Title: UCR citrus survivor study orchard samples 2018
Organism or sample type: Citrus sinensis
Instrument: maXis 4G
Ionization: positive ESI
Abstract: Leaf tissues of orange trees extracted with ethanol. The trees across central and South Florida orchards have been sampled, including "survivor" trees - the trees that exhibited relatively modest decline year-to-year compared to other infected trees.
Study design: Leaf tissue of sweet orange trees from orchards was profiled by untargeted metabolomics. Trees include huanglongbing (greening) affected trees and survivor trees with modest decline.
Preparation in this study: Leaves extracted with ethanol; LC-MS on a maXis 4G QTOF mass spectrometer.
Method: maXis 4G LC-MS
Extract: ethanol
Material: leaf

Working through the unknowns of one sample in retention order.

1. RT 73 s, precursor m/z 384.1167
strong (>30%): 220.1178 252.0719 [C8H14NO8+ loss of C6H4N4]
medium (5-30%): 90.0556 [C3H8NO2+] 162.0772 177.0544 [C10H9O3+] 184.0931 202.1084 221.1221 222.0767 384.1154 [C14H18N5O8+ precursor]
Ion formula C14H18N5O8+; adduct and structure open.

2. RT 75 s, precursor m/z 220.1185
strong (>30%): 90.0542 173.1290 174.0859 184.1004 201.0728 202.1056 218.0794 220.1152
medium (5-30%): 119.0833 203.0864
Tentative composition C9H18NO5+.

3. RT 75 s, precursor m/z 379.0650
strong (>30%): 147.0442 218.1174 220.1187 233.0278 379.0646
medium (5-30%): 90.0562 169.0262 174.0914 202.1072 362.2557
Tentative composition C15H16NaO10+. A better scan would help confirm this. Much of the strong signal is not assigned to this ion.

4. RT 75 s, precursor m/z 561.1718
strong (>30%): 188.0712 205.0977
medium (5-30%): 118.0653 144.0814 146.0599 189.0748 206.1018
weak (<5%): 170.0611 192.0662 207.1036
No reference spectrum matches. Formula: undetermined. Small ions: 144.0814 C10H10N+, 118.0653 C8H8N+.

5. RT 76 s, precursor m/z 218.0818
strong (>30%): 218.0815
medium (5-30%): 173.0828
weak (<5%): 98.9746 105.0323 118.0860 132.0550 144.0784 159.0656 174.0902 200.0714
Likely formula C12H11NO3 ([M+H]+, ion C12H12NO3+).

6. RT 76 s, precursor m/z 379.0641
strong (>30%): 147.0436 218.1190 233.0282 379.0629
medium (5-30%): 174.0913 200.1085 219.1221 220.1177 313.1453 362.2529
Ion formula C15H16NaO10+; adduct and structure open.

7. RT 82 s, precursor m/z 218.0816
strong (>30%): 218.0818 [C12H12NO3+ precursor]
medium (5-30%): 173.0840 [C11H11NO+•] 174.0895 200.0712 [C12H10NO2+ loss of H2O]
weak (<5%): 105.0335 [C7H5O+ loss of C5H7NO2] 144.0811 [C10H10N+ loss of C2H2O3] 158.0606 [C10H8NO+ loss of C2H4O2] 159.0669 172.0750 [C11H10NO+ loss of CH2O2] 185.0479
Tentatively 2-(1-methyl-4-oxoquinolin-2-yl)acetic acid, Cn1c(CC(=O)O)cc(=O)c2ccccc21 (C12H11NO3, [M+H]+).
Possible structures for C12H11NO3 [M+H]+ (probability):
- 2-(1-methyl-4-oxoquinolin-2-yl)acetic acid, Cn1c(CC(=O)O)cc(=O)c2ccccc21 (54%)
- 2-(1-methyl-2-oxoquinolin-4-yl)acetic acid, Cn1c(=O)cc(CC(=O)O)c2ccccc21 (6%)
- not listed (40%)

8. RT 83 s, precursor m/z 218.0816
strong (>30%): 218.0822 [C12H12NO3+ precursor]
medium (5-30%): 173.0840 [C11H11NO+•]
weak (<5%): 105.0350 130.0641 158.0599 [C10H8NO+ loss of C2H4O2] 159.0682 [C10H9NO+•] 172.0764 [C11H10NO+ loss of CH2O2] 174.0890 200.0685 201.0747
Likely formula C12H11NO3 ([M+H]+, ion C12H12NO3+). A better scan would help confirm this.
Possible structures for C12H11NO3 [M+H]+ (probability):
- 2-(1-methyl-4-oxoquinolin-2-yl)acetic acid, Cn1c(CC(=O)O)cc(=O)c2ccccc21 (31%)
- 2-(1-methyl-2-oxoquinolin-4-yl)acetic acid, Cn1c(=O)cc(CC(=O)O)c2ccccc21 (4%)
- not listed (65%)

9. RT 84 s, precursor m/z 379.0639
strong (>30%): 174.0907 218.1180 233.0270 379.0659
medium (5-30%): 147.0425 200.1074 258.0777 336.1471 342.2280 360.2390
Ion formula C15H16NaO10+; adduct and structure open. Much of the strong signal is not assigned to this ion.

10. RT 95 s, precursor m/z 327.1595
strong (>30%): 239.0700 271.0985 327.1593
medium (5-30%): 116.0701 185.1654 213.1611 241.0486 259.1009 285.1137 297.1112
Ion formula C20H23O4+; adduct and structure open. A better scan would help confirm this.

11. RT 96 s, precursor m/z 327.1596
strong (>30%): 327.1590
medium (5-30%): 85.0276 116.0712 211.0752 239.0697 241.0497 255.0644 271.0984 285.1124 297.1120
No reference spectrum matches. Formula: undetermined. Neutral losses: C3H6 to 285.1124. Small ions: 116.0712 C5H10NO2+.

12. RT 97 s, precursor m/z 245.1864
strong (>30%): 86.0965 [C5H12N+ loss of C7H13NO3]
medium (5-30%): 189.0553 219.0667 245.1882 [C12H25N2O3+ precursor]
weak (<5%): 87.0991 131.0474 132.1018 175.0382 190.0567 230.0924
Likely formula C12H24N2O3 ([M+H]+, ion C12H25N2O3+). Likely class: Carboxylic acids and derivatives. A better scan would help confirm this.
Possible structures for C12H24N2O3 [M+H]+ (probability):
- Leucylleucine, CC(C)CC(N)C(=O)NC(CC(C)C)C(=O)O (23%)
- H-Leu-Ile-OH, CCC(C)C(NC(=O)C(N)CC(C)C)C(=O)O (10%)
- H-Ile-Leu-OH, CCC(C)C(N)C(=O)NC(CC(C)C)C(=O)O (4%)
- Isoleucylisoleucine, CCC(C)C(N)C(=O)NC(C(=O)O)C(C)CC (3%)
- not listed (60%)

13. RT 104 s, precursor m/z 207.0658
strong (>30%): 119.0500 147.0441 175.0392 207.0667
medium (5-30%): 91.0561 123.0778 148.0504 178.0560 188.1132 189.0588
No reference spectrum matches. Formula: undetermined. Neutral losses: CH4O to 175.0392, C2H4O2 to 147.0441.

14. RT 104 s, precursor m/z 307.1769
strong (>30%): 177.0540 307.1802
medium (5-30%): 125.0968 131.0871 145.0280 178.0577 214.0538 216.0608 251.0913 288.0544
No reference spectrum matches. Ranked ion formulas (unconfirmed): C15H23N4O3+ (score 0.13, explains 40%). Small ions: 125.0968 C8H13O+.

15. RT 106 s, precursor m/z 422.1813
strong (>30%): 188.0701 [C11H10NO2+] 242.1180 [C15H16NO2+ loss of C6H12O6] 260.1275 [C15H18NO3+ loss of C6H10O5] 422.1815 [C21H28NO8+ precursor]
medium (5-30%): 130.0635 210.0922 [C14H12NO+] 212.0696 243.1213 261.1313 263.0922 [C14H15O5+ loss of C7H13NO3]
Likely formula C21H27NO8 ([M+H]+, ion C21H28NO8+).

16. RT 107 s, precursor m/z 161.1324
strong (>30%): 105.0698 [C8H9+ loss of C4H8] 161.1334 [C12H17+ precursor]
medium (5-30%): 81.0713 119.0854 [C9H11+ loss of C3H6] 133.1001
weak (<5%): 91.0546 [C7H7+ loss of C5H10] 93.0709 [C7H9+ loss of C5H8] 95.0865 [C7H11+ loss of C5H6] 117.0690 133.0649
Ion formula C12H17+; adduct and structure open. A better scan would help confirm this.

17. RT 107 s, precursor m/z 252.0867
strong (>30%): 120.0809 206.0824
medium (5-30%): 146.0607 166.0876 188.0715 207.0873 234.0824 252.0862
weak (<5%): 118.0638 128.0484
Ion formula C12H14NO5+; adduct and structure open. A better scan would help confirm this.

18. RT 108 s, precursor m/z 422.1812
strong (>30%): 188.0705 [C11H10NO2+] 242.1172 [C15H16NO2+ loss of C6H12O6] 260.1282 [C15H18NO3+ loss of C6H10O5] 422.1808 [C21H28NO8+ precursor]
medium (5-30%): 130.0640 158.0598 [C10H8NO+] 210.0916 [C14H12NO+] 212.0710 [C13H10NO2+] 243.1210 261.1307
Likely formula C21H27NO8 ([M+H]+, ion C21H28NO8+). Likely class: Quinolines and derivatives.

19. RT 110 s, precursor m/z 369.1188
strong (>30%): 175.0393 [C10H7O3+ loss of C7H14O6] 177.0560 187.1117 [C13H15O+ loss of C4H6O8] 205.1230 [C13H17O2+ loss of C4H4O7] 206.0799 207.0654 [C11H11O4+ loss of C6H10O5]
medium (5-30%): 91.0546 [C7H7+] 147.0437 [C9H7O2+] 159.0779 203.0686
Likely formula C17H20O9 ([M+H]+, ion C17H21O9+). A better scan would help confirm this.

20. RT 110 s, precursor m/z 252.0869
strong (>30%): 120.0810 [C8H10N+ loss of C4H4O5] 206.0813 [C11H12NO3+ loss of CH2O2]
medium (5-30%): 121.0829 146.0624 147.0614 188.0701 [C11H10NO2+ loss of CH2O2 + H2O] 189.0810 207.0842 234.0754 [C12H12NO4+ loss of H2O]
weak (<5%): 128.0522
Tentatively n-carboxyacetyl-d-phenylalanine, O=C(O)CC(=O)NC(Cc1ccccc1)C(=O)O (C12H13NO5, [M+H]+). A better scan would help confirm this.
Possible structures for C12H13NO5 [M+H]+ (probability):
- n-carboxyacetyl-d-phenylalanine, O=C(O)CC(=O)NC(Cc1ccccc1)C(=O)O (63%)
- not listed (37%)

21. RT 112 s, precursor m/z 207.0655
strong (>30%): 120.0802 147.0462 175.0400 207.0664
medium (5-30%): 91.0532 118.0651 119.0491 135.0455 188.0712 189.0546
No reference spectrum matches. Formula: undetermined. Neutral losses: H2O to 189.0546, CH4O to 175.0400.

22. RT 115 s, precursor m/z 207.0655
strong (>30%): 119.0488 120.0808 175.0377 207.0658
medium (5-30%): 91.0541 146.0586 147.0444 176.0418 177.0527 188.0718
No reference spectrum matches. Formula: undetermined. Neutral losses: C2H4O2 to 147.0444. Small ions: 91.0541 C7H7+.

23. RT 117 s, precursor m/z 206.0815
strong (>30%): 120.0815 [C8H10N+ loss of C3H2O3] 175.0391 [C10H7O3+ loss of CH5N] 206.0808 [C11H12NO3+ precursor]
medium (5-30%): 91.0543 [C7H7+ loss of C4H5NO3] 118.0640 119.0495 [C8H7O+ loss of C3H5NO2] 146.0593 [C9H8NO+ loss of C2H4O2] 147.0433 [C9H7O2+ loss of C2H5NO] 157.0426 188.0721
Ion formula C11H12NO3+; adduct and structure open. A better scan would help confirm this.

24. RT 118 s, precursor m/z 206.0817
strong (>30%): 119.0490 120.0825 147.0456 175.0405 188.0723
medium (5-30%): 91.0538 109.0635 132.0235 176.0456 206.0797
Tentative composition C11H12NO3+.

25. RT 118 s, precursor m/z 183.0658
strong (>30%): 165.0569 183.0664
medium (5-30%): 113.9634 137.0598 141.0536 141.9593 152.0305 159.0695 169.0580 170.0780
Likely formula C9H10O4 ([M+H]+, ion C9H11O4+).

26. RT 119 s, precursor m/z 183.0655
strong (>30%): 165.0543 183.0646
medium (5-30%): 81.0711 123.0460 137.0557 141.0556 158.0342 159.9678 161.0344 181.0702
Likely formula C9H10O4 ([M+H]+, ion C9H11O4+).

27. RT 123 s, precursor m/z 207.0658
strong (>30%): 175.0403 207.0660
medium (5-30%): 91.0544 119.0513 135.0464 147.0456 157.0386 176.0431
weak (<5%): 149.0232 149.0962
Ion formula C11H11O4+; adduct and structure open. A better scan would help confirm this.

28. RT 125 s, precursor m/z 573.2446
strong (>30%): 573.2439 [C29H37N2O10+ precursor]
medium (5-30%): 160.0754 [C10H10NO+] 175.0387 [C10H7O3+] 207.0661 [C11H11O4+]
weak (<5%): 147.0441 [C9H7O2+] 167.0689 205.1328 [C12H17N2O+] 208.0703 219.0643 366.1379
Tentative composition C29H37N2O10+. A better scan would help confirm this.

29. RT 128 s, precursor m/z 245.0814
strong (>30%): 203.0703 [C12H11O3+ loss of C2H2O]
medium (5-30%): 131.0495 [C9H7O+ loss of C5H6O3] 175.0388 [C10H7O3+ loss of C4H6O] 183.0808 [C13H11O+ loss of CH2O3] 185.0986 187.0409 189.0564 208.1432 211.0739 245.0816 [C14H13O4+ precursor]
Ion formula C14H13O4+; adduct and structure open. A better scan would help confirm this.
Possible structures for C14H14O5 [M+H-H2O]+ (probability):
- Khellactone, CC1(C)Oc2ccc3ccc(=O)oc3c2C(O)C1O (30%)
- CC1(C)Oc2c(ccc3ccc(=O)oc23)C(O)C1O (6%)
- not listed (64%)

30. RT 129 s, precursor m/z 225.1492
strong (>30%): 179.1440 [C12H19O+ loss of CH2O2] 207.1377 [C13H19O2+ loss of H2O] 225.1489 [C13H21O3+ precursor]
medium (5-30%): 95.0853 [C7H11+ loss of C6H10O3] 121.0999 123.0796 137.1315 147.1187 161.1347 189.1286 [C13H17O+ loss of 2 H2O]
Ion formula C13H21O3+; adduct and structure open. A better scan would help confirm this.

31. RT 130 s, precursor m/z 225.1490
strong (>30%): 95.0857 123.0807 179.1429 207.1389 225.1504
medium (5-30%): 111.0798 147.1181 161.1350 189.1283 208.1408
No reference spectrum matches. Ranked ion formulas (unconfirmed): C13H21O3+ (score 0.96, explains 52%). The first would be C13H20O3 as [M+H]+. Under C13H21O3+: fragments: 207.1389 C13H19O2+, 189.1283 C13H17O+, 179.1429 C12H19O+, 123.0807 C8H11O+, 111.0798 C7H11O+, 95.0857 C7H11+. Neutral losses: H2O to 207.1389, 2 H2O to 189.1283, CH2O2 to 179.1429.

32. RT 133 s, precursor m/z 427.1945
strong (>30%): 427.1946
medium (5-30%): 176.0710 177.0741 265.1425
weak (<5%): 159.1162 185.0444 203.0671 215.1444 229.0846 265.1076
Tentative composition C19H32NaO9+. This ion alone may not settle the call.

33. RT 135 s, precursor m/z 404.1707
strong (>30%): 105.0338 [C7H5O+] 224.1072 [C15H14NO+ loss of C6H12O6]
medium (5-30%): 147.0432 167.0665 225.1132 225.1462 229.0861 [C14H13O3+ loss of C7H13NO4] 242.1179 [C15H16NO2+ loss of C6H10O5] 245.0873 291.0981
Likely formula C21H25NO7 ([M+H]+, ion C21H26NO7+).

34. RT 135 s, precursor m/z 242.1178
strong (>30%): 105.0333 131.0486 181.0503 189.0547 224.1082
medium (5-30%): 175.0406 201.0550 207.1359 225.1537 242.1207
Ion formula C15H16NO2+; adduct and structure open. Possibly formed in the source.
